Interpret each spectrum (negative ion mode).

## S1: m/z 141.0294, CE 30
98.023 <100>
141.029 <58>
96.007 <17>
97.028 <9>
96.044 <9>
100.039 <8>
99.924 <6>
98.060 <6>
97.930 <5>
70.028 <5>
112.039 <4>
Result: Precursor loses HNCO to 98.023. Ion formula probably C5H5N2O3-. The spectrum may be mixed. Retention time: 40 s.

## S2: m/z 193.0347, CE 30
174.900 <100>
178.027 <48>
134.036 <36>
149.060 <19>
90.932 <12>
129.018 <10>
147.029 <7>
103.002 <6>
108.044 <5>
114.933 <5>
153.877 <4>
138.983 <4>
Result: Ion formula probably C6H9O7-. The spectrum may be mixed. Retention time: 42 s.

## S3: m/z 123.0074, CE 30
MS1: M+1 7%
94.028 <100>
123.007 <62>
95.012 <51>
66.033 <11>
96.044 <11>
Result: Precursor loses CO to 95.012. Ion C6H3O3-, likely [M-H]- of C6H4O3; structure open. Retention time: 44 s.

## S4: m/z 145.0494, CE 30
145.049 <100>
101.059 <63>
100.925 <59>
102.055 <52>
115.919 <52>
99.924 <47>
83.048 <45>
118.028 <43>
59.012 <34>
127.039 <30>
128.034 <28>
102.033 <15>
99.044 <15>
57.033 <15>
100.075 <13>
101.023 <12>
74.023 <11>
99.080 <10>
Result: Precursor loses H2O to 127.039, CO2 to 101.059. Ion formula C6H9O4-; adduct and structure open. A better scan would help confirm this. The spectrum may be mixed. Retention time: 44 s.

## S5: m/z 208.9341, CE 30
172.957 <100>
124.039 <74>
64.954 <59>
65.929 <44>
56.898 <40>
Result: Reads as inorganic or metal-containing ion. Retention time: 61 s.

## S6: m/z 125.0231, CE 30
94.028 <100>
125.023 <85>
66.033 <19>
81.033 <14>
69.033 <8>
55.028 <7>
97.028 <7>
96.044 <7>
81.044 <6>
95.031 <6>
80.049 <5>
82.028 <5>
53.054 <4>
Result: Fragment formulas: 81.033 C5H5O-, 69.033 C4H5O-. Ion C6H5O3-, likely [M-H]- of C6H6O3; structure open. The spectrum may be mixed. Retention time: 71 s.

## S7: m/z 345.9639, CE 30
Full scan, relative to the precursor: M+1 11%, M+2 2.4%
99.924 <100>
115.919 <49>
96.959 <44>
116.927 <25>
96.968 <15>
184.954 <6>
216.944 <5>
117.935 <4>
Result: Reads as inorganic or metal-containing ion. Retention time: 72 s.

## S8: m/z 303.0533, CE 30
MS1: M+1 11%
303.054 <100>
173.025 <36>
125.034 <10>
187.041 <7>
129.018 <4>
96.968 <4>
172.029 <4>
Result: Ion formula probably C11H12NO9-. The selected precursor is its M+1 isotope peak. Retention time: 72 s.

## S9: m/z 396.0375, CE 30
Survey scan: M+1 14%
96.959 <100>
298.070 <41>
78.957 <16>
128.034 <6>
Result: Formula candidates: C16H16NO7P2- 0.21. Retention time: 75 s.

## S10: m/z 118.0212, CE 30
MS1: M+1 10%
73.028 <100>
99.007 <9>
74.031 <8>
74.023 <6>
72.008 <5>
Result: Not annotated. Retention time: 75 s.

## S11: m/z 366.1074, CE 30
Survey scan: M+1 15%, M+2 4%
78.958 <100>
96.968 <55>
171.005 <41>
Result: Formula candidates: C17H21NO6P- 0.27. Retention time: 76 s.

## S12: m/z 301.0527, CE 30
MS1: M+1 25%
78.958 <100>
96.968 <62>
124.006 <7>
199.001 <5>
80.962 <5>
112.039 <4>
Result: Reads as inorganic or metal-containing ion. Retention time: 77 s.

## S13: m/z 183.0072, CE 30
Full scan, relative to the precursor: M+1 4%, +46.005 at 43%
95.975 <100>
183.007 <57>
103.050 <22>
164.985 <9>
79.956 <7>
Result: Precursor loses SO3 to 103.050. [M-H]- of C3H8N2O5S; best candidate, uncertain: 2-amino-3-(sulfoamino)propanoic acid, NC(CNS(=O)(=O)O)C(=O)O. Likely class: Carboxylic acids and derivatives. Retention time: 79 s.
Structure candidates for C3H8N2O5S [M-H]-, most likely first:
2-amino-3-(sulfoamino)propanoic acid, NC(CNS(=O)(=O)O)C(=O)O (0.61)
something else (0.39)

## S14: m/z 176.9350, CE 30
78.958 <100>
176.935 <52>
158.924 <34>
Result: Precursor loses H2O to 158.924, H3PO4 to 78.958. Retention time: 79 s.

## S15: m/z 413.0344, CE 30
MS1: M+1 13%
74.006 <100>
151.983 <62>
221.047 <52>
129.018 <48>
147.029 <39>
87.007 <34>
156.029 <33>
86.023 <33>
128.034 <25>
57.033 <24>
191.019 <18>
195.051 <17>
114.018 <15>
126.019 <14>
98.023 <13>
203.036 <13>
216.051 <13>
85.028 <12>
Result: By mass alone: 114.018 C4H4NO3-, 87.007 C3H3O3-, 86.023 C3H4NO2-, 57.033 C3H5O-. Retention time: 81 s.

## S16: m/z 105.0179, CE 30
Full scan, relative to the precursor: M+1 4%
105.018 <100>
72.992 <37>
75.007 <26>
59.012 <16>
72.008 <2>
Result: Precursor loses CH2O to 75.007, CH4O to 72.992, CH2O2 to 59.012. Ion formula probably C3H5O4-. Retention time: 82 s.

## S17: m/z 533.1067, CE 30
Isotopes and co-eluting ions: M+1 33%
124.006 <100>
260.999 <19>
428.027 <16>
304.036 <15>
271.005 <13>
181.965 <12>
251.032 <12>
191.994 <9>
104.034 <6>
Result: By mass alone: 104.034 C3H6NO3-. Formula candidates: C15H27N4O13P2- 0.26. Retention time: 86 s.

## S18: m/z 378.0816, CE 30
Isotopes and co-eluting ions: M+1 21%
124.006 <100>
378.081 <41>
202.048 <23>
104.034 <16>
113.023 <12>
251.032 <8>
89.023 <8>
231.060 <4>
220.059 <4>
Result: Precursor loses C6H8O6 to 202.048. Ion formula C15H17NNaO9-; adduct and structure open. Another ion of the same compound would help confirm this. Much of the strong signal is not assigned to this ion. Retention time: 86 s.

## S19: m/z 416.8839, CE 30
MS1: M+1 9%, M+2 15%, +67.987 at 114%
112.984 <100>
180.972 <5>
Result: Reads as inorganic or metal-containing ion. Retention time: 90 s.

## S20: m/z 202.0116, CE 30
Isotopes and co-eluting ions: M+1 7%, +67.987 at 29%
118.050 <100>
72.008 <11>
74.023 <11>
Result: By mass alone: 74.023 C2H4NO2-, 72.008 C2H2NO2-. Retention time: 90 s.

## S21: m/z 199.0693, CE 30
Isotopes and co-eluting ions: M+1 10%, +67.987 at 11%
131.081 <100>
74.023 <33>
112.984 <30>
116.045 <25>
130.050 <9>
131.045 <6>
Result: Ion formula probably C6H12N2NaO4-. Another ion of the same compound would help confirm this. Retention time: 91 s.

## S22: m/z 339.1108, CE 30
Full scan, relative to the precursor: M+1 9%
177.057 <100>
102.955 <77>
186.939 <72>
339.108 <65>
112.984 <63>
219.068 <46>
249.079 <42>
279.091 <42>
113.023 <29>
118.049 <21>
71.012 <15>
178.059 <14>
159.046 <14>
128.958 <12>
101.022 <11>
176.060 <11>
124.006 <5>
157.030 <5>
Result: Precursor loses C2H4O2 to 279.091, C6H10O5 to 177.057, C6H12O6 to 159.046. By mass alone: 118.049 C4H8NO3-, 71.012 C3H3O2-. Retention time: 93 s.

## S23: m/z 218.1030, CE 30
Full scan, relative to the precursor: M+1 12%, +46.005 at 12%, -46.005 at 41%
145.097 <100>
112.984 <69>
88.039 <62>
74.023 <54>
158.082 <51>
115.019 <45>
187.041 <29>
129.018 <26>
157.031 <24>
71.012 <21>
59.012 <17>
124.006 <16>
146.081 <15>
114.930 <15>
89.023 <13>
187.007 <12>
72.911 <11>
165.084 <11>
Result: Precursor loses C2H4O2 to 158.082. Ion formula C9H16NO5-; adduct and structure open. A better scan would help confirm this. Retention time: 93 s.

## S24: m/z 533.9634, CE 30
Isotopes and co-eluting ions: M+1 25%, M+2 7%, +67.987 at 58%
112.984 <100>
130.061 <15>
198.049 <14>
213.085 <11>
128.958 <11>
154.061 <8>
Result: Reads as inorganic or metal-containing ion. Retention time: 94 s.

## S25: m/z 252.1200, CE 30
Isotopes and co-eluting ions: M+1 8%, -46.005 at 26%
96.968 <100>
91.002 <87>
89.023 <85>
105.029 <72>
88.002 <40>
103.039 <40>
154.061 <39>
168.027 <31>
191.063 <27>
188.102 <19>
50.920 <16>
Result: Precursor loses CH2O2 + H2O to 188.102. By mass alone: 103.039 C4H7O3-, 89.023 C3H5O3-. Retention time: 98 s.

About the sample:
Source: Mus musculus
Instrument: Thermo Q Exactive Orbitrap
Study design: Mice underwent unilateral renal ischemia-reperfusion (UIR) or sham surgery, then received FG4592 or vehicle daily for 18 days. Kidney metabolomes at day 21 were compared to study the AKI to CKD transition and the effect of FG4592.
Treatment: sham surgery
Strain: C57BL/6
Material: kidney
Time: day 21 after surgery
Method: negative mode
Project: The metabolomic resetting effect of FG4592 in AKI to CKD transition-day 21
